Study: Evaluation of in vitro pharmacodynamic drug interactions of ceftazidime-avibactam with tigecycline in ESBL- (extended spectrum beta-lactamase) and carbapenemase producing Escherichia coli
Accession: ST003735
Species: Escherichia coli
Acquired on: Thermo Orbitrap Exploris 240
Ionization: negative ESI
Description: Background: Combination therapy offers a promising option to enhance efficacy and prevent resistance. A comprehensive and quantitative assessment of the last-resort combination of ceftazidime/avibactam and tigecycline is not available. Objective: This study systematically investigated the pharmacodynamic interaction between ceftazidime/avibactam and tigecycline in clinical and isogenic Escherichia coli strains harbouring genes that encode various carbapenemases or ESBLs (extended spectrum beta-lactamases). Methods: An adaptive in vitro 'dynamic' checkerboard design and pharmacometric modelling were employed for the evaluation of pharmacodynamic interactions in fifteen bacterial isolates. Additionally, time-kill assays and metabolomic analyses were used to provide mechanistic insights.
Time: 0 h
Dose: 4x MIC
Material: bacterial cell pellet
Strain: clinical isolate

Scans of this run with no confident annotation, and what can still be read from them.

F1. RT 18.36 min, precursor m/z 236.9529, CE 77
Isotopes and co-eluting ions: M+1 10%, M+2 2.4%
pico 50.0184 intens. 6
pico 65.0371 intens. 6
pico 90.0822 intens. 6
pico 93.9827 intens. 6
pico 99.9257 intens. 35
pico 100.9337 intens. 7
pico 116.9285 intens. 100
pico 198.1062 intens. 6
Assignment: Likely inorganic or metal-containing ion. This scan alone may not settle the call.

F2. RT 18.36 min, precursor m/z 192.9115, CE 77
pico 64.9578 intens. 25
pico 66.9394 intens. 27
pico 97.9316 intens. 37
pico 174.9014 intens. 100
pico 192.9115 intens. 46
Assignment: Likely inorganic or metal-containing ion.

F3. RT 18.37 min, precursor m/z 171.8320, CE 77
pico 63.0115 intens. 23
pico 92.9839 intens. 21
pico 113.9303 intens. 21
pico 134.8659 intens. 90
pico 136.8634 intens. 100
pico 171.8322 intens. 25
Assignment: Likely inorganic or metal-containing ion. This scan alone may not settle the call.

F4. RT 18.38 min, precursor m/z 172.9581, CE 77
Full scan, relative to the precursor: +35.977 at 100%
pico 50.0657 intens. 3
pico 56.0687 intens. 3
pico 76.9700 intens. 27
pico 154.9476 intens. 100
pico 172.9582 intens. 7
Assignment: Best ion formula, uncertain: C2H5O5S2-. This scan alone may not settle the call.
Peak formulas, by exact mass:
  172.9582 = C2H5O5S2- precursor
  154.9476 = C2H3O4S2-
  76.9700 = CHO2S-

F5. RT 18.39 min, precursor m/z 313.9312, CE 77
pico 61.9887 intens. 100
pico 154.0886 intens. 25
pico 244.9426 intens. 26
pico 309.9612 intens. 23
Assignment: Likely inorganic or metal-containing ion. This scan alone may not settle the call.

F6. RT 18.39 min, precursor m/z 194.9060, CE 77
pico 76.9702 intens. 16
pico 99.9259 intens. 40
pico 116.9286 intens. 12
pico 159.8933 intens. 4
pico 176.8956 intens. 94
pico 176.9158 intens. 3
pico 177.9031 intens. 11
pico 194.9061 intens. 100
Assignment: Likely inorganic or metal-containing ion.

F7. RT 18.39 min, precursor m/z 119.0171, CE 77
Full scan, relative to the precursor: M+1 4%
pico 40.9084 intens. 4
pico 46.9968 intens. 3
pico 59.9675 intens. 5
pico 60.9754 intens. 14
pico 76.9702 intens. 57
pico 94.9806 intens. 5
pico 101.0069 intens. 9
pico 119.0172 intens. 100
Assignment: Best ion formula, uncertain: C4H7O2S-. Likely class: Sulfonyls.
Peak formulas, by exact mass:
  119.0172 = C4H7O2S- precursor
  101.0069 = C4H5OS-
  76.9702 = CHO2S-
  60.9754 = CHOS-
  46.9968 = CH3S-

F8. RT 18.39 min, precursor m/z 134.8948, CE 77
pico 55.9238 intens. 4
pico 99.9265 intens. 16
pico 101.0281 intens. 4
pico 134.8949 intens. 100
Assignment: Likely inorganic or metal-containing ion. This scan alone may not settle the call.
